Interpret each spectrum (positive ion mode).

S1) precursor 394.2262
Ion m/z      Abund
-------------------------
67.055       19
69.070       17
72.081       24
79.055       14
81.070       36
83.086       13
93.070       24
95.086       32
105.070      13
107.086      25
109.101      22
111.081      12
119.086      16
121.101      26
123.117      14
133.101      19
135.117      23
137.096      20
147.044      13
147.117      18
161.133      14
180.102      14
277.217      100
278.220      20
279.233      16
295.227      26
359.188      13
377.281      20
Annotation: Tentative composition C18H36NO6S+. (p = 0.50). RT 3.3 min.
Annotated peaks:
67.055 = C5H7+
69.070 = C5H9+
72.081 = C4H10N+
79.055 = C6H7+
81.070 = C6H9+
83.086 = C6H11+
93.070 = C7H9+
95.086 = C7H11+
105.070 = C8H9+
107.086 = C8H11+
109.101 = C8H13+
111.081 = C7H11O+
119.086 = C9H11+
123.117 = C9H15+
133.101 = C10H13+
135.117 = C10H15+
137.096 = C9H13O+
147.044 = C9H7O2+
147.117 = C11H15+
161.133 = C12H17+
180.102 = C10H14NO2+
295.227 = C18H31O3+ (H5NO3S lost)
359.188 = C18H31O5S+ (H2O + NH3 lost)

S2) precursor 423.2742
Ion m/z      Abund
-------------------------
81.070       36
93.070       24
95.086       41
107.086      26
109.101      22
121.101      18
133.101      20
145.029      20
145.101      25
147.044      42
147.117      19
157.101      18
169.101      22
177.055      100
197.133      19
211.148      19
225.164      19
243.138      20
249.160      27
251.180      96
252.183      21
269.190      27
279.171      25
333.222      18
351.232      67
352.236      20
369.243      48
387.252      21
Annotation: Tentative composition C24H39O6+. (p = 0.59). RT 3.3 min.
Annotated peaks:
81.070 = C6H9+
93.070 = C7H9+
95.086 = C7H11+
107.086 = C8H11+
109.101 = C8H13+
133.101 = C10H13+
145.029 = C9H5O2+
145.101 = C11H13+
147.044 = C9H7O2+
147.117 = C11H15+
157.101 = C12H13+
169.101 = C13H13+
177.055 = C10H9O3+
197.133 = C15H17+
211.148 = C16H19+
225.164 = C17H21+
333.222 = C24H29O+ (H10O5 lost)
351.232 = C24H31O2+ (H8O4 lost)
369.243 = C24H33O3+ (3 H2O lost)
Chance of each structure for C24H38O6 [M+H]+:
CC(C=CC(=O)O)C1CCC2C3C(O)C(O)C4CC(O)CCC4(C)C3CC(O)C12C (0.22)
none of these (0.78)

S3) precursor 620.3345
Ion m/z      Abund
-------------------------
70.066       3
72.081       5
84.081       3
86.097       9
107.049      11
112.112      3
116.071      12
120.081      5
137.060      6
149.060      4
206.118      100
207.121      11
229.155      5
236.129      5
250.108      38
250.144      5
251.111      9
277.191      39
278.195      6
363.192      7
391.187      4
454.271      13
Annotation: Tentative composition C35H46N3O7+. This scan alone may not settle the call. (p = 0.71). RT 3.3 min.
Annotated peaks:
72.081 = C4H10N+
86.097 = C5H12N+
107.049 = C7H7O+
116.071 = C5H10NO2+
120.081 = C8H10N+
137.060 = C8H9O2+
149.060 = C9H9O2+
206.118 = C12H16NO2+
229.155 = C11H21N2O3+
236.129 = C13H18NO3+
250.108 = C13H16NO4+
250.144 = C14H20NO3+
277.191 = C16H25N2O2+
363.192 = C19H27N2O5+
391.187 = C20H27N2O6+
454.271 = C26H36N3O4+

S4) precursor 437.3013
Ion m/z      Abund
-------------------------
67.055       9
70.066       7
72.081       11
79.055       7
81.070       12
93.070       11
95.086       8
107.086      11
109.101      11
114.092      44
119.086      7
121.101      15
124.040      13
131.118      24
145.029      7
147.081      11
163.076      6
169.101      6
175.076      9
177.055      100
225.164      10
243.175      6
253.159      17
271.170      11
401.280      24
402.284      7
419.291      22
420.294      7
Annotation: Tentative composition C24H41N2O5+. This ion alone may not settle the call. (p = 0.64). RT 3.3 min.
Annotated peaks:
67.055 = C5H7+
70.066 = C4H8N+
72.081 = C4H10N+
79.055 = C6H7+
81.070 = C6H9+
93.070 = C7H9+
95.086 = C7H11+
107.086 = C8H11+
109.101 = C8H13+
114.092 = C6H12NO+
119.086 = C9H11+
124.040 = C6H6NO2+
131.118 = C6H15N2O+
145.029 = C9H5O2+
147.081 = C10H11O+
163.076 = C10H11O2+
169.101 = C13H13+
175.076 = C11H11O2+
177.055 = C10H9O3+
225.164 = C17H21+
243.175 = C17H23O+
401.280 = C24H37N2O3+ (2 H2O lost)
419.291 = C24H39N2O4+ (H2O lost)

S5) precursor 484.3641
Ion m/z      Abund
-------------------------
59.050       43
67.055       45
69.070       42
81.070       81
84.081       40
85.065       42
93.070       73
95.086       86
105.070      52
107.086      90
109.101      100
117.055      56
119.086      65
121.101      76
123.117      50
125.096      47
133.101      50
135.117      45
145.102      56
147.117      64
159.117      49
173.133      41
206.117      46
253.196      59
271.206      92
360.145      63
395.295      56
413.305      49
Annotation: Tentative composition C27H50NO6+. (p = 0.57). RT 3.4 min.
Annotated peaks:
59.050 = C3H7O+
67.055 = C5H7+
69.070 = C5H9+
81.070 = C6H9+
84.081 = C5H10N+
85.065 = C5H9O+
93.070 = C7H9+
95.086 = C7H11+
105.070 = C8H9+
107.086 = C8H11+
109.101 = C8H13+
117.055 = C5H9O3+
119.086 = C9H11+
123.117 = C9H15+
125.096 = C8H13O+
133.101 = C10H13+
135.117 = C10H15+
145.102 = C11H13+
147.117 = C11H15+
159.117 = C12H15+
173.133 = C13H17+
206.117 = C12H16NO2+
253.196 = C19H25+
395.295 = C27H39O2+ (H11NO4 lost)
413.305 = C27H41O3+ (H9NO3 lost)

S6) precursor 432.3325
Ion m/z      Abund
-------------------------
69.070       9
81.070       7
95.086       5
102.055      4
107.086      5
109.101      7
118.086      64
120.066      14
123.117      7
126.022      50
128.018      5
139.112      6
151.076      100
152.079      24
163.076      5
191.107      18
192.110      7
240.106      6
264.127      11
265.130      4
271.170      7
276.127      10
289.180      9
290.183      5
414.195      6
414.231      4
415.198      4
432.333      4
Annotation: Small ions: 151.076 C9H11O2+, 139.112 C9H15O+, 123.117 C9H15+, 120.066 C4H10NO3+, 118.086 C5H12NO2+, 109.101 C8H13+, 107.086 C8H11+, 95.086 C7H11+, 81.070 C6H9+, 69.070 C5H9+. RT 3.4 min.

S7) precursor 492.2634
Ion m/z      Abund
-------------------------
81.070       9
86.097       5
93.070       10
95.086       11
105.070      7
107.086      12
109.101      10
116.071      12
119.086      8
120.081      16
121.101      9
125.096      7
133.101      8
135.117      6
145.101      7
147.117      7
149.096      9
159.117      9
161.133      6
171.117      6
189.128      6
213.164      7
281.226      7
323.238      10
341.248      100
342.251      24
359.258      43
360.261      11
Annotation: Ion C23H42NO8S+, likely [M+NH4]+ of C23H38O8S; structure open. RT 3.4 min.

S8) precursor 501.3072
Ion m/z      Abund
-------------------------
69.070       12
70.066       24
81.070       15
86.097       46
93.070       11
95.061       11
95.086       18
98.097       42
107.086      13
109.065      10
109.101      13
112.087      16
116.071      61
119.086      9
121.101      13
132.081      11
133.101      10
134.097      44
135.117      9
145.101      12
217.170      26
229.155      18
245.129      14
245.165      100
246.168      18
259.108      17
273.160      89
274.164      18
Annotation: Tentative composition C27H41N4O5+. This scan alone may not settle the call. (p = 0.76). RT 3.4 min.
Annotated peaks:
69.070 = C5H9+
70.066 = C4H8N+
81.070 = C6H9+
86.097 = C5H12N+
93.070 = C7H9+
95.061 = C5H7N2+
95.086 = C7H11+
98.097 = C6H12N+
107.086 = C8H11+
109.065 = C7H9O+
109.101 = C8H13+
112.087 = C5H10N3+
116.071 = C5H10NO2+
119.086 = C9H11+
132.081 = C9H10N+
133.101 = C10H13+
134.097 = C9H12N+
135.117 = C10H15+
145.101 = C11H13+
217.170 = C14H21N2+
229.155 = C11H21N2O3+
245.129 = C14H17N2O2+
245.165 = C15H21N2O+
259.108 = C14H15N2O3+
273.160 = C16H21N2O2+

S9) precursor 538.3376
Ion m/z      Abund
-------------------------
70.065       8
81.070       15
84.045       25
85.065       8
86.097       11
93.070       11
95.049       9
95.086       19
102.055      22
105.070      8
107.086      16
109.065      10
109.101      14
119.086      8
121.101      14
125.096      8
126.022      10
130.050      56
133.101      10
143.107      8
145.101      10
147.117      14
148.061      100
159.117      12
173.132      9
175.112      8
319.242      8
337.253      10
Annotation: Tentatively Glu-CA, CC(CCC(=O)NC(CCC(=O)O)C(=O)O)C1CCC2C3C(O)CC4CC(O)CCC4(C)C3CC(O)C12C or a related isomer (C29H47NO8, [M+H]+). Likely class: Steroids and steroid derivatives. (p = 0.51). RT 3.4 min.
Annotated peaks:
70.065 = C4H8N+
81.070 = C6H9+
84.045 = C4H6NO+
85.065 = C5H9O+
86.097 = C5H12N+
93.070 = C7H9+
95.049 = C6H7O+
95.086 = C7H11+
102.055 = C4H8NO2+
105.070 = C8H9+
107.086 = C8H11+
109.065 = C7H9O+
109.101 = C8H13+
119.086 = C9H11+
125.096 = C8H13O+
130.050 = C5H8NO3+
133.101 = C10H13+
143.107 = C8H15O2+
145.101 = C11H13+
147.117 = C11H15+
148.061 = C5H10NO4+
159.117 = C12H15+
173.132 = C13H17+
175.112 = C12H15O+

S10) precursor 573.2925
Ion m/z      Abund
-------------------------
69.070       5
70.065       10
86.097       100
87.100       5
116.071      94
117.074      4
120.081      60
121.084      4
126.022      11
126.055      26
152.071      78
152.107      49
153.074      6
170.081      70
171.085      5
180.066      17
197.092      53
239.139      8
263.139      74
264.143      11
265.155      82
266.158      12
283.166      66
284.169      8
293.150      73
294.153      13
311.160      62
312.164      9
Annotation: Tentative composition C29H41N4O8+. This ion alone may not settle the call. (p = 0.72). RT 3.4 min.
Annotated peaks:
69.070 = C5H9+
70.065 = C4H8N+
86.097 = C5H12N+
116.071 = C5H10NO2+
120.081 = C8H10N+
126.055 = C6H8NO2+
152.071 = C8H10NO2+
152.107 = C9H14NO+
170.081 = C8H12NO3+
180.066 = C9H10NO3+
197.092 = C9H13N2O3+
239.139 = C12H19N2O3+
263.139 = C14H19N2O3+
265.155 = C14H21N2O3+
283.166 = C14H23N2O4+
293.150 = C15H21N2O4+
311.160 = C15H23N2O5+

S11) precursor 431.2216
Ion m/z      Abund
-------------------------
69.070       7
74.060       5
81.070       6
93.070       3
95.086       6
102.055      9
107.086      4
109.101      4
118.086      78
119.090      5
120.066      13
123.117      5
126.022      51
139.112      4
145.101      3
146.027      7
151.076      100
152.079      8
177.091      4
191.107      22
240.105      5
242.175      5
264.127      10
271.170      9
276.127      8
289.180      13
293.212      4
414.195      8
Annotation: Ion C20H35N2O6S+, likely [M+NH4]+ of C20H31NO6S; structure open. Likely class: Benzopyrans. (p = 0.89). RT 3.4 min.
Annotated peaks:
69.070 = C5H9+
74.060 = C3H8NO+
81.070 = C6H9+
95.086 = C7H11+
102.055 = C4H8NO2+
109.101 = C8H13+
118.086 = C5H12NO2+
120.066 = C4H10NO3+
123.117 = C9H15+
126.022 = C2H8NO3S+
139.112 = C9H15O+
146.027 = C5H8NO2S+
151.076 = C9H11O2+
191.107 = C12H15O2+
240.105 = C12H18NO2S+
242.175 = C13H24NO3+
264.127 = C11H22NO4S+
271.170 = C18H23O2+
276.127 = C12H22NO4S+
289.180 = C18H25O3+
414.195 = C20H32NO6S+ (NH3 lost)
Chance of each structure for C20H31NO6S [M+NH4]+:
Cc1c(O)cc2c(c1C)OC(C)(CCCC(C)C(=O)NCCS(=O)(=O)O)CC2 (in silico) (0.15)
none of these (0.85)

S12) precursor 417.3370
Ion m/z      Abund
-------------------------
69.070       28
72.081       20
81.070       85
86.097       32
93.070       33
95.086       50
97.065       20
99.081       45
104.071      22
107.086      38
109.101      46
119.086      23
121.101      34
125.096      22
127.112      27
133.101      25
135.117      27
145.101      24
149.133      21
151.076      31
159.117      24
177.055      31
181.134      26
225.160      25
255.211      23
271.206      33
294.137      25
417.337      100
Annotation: Small ions: 159.117 C12H15+, 151.076 C9H11O2+, 149.133 C11H17+, 145.101 C11H13+, 135.117 C10H15+, 133.101 C10H13+, 127.112 C8H15O+, 125.096 C8H13O+, 119.086 C9H11+, 109.101 C8H13+, 107.086 C8H11+, 104.071 C4H10NO2+, 99.081 C6H11O+, 97.065 C6H9O+, 95.086 C7H11+, 93.070 C7H9+, 86.097 C5H12N+, 81.070 C6H9+, 72.081 C4H10N+, 69.070 C5H9+. RT 3.4 min.

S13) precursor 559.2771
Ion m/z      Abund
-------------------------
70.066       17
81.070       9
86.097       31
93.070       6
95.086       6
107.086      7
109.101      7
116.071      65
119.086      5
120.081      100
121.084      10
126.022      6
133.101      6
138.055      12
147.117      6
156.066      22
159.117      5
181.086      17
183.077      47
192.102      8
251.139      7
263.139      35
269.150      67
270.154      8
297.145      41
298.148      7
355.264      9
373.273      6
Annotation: Small ions: 159.117 C12H15+, 156.066 C7H10NO3+, 147.117 C11H15+, 138.055 C7H8NO2+, 133.101 C10H13+, 120.081 C8H10N+, 119.086 C9H11+, 116.071 C5H10NO2+, 109.101 C8H13+, 107.086 C8H11+, 95.086 C7H11+, 93.070 C7H9+, 86.097 C5H12N+, 81.070 C6H9+, 70.066 C4H8N+. Ranked ion formulas (unconfirmed): C28H39N4O8+ (100% of fragment height). RT 3.4 min.

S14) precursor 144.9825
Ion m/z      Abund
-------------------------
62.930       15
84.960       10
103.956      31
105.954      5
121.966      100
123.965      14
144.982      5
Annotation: Likely inorganic or metal-containing ion. (p = 0.80). RT 3.4 min.

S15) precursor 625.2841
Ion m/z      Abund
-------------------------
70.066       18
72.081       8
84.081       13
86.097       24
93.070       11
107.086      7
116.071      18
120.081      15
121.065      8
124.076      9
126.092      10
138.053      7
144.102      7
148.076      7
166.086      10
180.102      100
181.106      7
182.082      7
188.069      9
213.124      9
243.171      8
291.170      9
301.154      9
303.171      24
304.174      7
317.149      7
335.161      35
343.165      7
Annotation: Ion C30H42N4NaO9+, likely [M+Na]+ of C30H42N4O9; structure open. This ion alone may not settle the call. (p = 0.86). RT 3.4 min.
Annotated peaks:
70.066 = C4H8N+
72.081 = C4H10N+
84.081 = C5H10N+
86.097 = C5H12N+
93.070 = C7H9+
107.086 = C8H11+
116.071 = C5H10NO2+
120.081 = C8H10N+
121.065 = C8H9O+
124.076 = C7H10NO+
126.092 = C7H12NO+
138.053 = C5H9NNaO2+
144.102 = C7H14NO2+
148.076 = C9H10NO+
166.086 = C9H12NO2+
180.102 = C10H14NO2+
182.082 = C9H12NO3+
188.069 = C9H11NNaO2+
213.124 = C10H17N2O3+
243.171 = C12H23N2O3+
291.170 = C16H23N2O3+
301.154 = C15H22N2NaO3+
317.149 = C17H21N2O4+
335.161 = C17H23N2O5+
343.165 = C19H23N2O4+

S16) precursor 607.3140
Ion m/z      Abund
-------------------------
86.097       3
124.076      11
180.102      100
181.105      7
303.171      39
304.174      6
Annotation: Tentative composition C33H43N4O7+. Likely class: Tetrapyrroles and derivatives. (p = 0.89). RT 3.5 min.
Annotated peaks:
124.076 = C7H10NO+
180.102 = C10H14NO2+
303.171 = C17H23N2O3+

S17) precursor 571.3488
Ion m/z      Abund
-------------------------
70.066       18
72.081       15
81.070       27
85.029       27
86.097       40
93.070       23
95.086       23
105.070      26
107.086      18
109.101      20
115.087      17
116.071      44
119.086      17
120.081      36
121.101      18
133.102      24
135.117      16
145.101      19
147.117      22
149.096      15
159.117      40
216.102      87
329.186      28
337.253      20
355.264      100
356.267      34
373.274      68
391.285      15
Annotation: Neutral losses: C6H12O6 to 391.285. Small ions: 159.117 C12H15+, 149.096 C10H13O+, 147.117 C11H15+, 145.101 C11H13+, 135.117 C10H15+, 133.102 C10H13+, 120.081 C8H10N+, 119.086 C9H11+, 116.071 C5H10NO2+, 115.087 C5H11N2O+, 109.101 C8H13+, 107.086 C8H11+, 105.070 C8H9+, 95.086 C7H11+, 93.070 C7H9+, 86.097 C5H12N+, 85.029 C4H5O2+, 81.070 C6H9+, 72.081 C4H10N+, 70.066 C4H8N+. RT 3.5 min.

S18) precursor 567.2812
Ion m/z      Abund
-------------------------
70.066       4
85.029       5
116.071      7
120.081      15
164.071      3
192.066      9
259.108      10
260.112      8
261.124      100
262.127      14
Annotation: Tentative composition C30H39N4O7+. (p = 0.67). RT 3.5 min.
Annotated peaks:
85.029 = C4H5O2+
116.071 = C5H10NO2+
120.081 = C8H10N+
192.066 = C10H10NO3+
259.108 = C14H15N2O3+
261.124 = C14H17N2O3+

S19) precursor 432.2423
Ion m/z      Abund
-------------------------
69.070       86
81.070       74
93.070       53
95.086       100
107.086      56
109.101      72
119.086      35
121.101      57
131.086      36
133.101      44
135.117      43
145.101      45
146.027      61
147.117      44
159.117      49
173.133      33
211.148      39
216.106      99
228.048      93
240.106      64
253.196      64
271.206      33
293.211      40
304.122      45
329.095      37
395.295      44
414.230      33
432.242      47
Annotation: Tentative composition C21H38NO6S+. This scan alone may not settle the call. (p = 0.72). RT 3.5 min.
Annotated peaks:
69.070 = C5H9+
81.070 = C6H9+
93.070 = C7H9+
95.086 = C7H11+
107.086 = C8H11+
109.101 = C8H13+
119.086 = C9H11+
131.086 = C10H11+
133.101 = C10H13+
135.117 = C10H15+
145.101 = C11H13+
146.027 = C5H8NO2S+
147.117 = C11H15+
159.117 = C12H15+
173.133 = C13H17+
211.148 = C16H19+
216.106 = C10H18NO2S+
228.048 = C13H10NOS+
240.106 = C12H18NO2S+
253.196 = C19H25+
271.206 = C19H27O+
293.211 = C18H29O3+
304.122 = C13H22NO5S+
414.230 = C21H36NO5S+ (H2O lost)
432.242 = C21H38NO6S+ (precursor)

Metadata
Sample origin: Mus musculus
MS platform: Q Exactive
Study design: Pregnant mouse dams were given ampicillin or PBS either before delivery (antepartum) or after birth (postpartum). Fecal and serum samples from dams and infants were profiled by untargeted LC-MS/MS over time to see how maternal antibiotics change the metabolome.
Method: C18 positive mode DDA Q Exactive
Material: feces
Data set: Maternal Infant Mouse Antibiotics
Tags: antibiotics, milk
Repository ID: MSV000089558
